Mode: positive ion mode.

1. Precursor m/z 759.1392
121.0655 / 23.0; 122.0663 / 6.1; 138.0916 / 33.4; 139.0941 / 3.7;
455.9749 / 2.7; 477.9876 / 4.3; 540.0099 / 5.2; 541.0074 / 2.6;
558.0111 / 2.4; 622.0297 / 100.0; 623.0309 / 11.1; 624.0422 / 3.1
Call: Low-mass fragments fit 138.0916 C8H12NO+, 121.0655 C8H9O+. It comes off at 0.5 min.

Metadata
Sample origin: Homo sapiens
Acquired on: maXis impact HD
Preparation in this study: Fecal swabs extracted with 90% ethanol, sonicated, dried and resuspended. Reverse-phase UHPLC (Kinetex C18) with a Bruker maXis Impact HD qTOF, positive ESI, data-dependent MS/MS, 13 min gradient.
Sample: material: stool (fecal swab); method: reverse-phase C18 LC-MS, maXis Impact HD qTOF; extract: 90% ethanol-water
Project: American Gut Phase 1 - Metabolomics
Keywords: human, stool, fecal, metabolome
MassIVE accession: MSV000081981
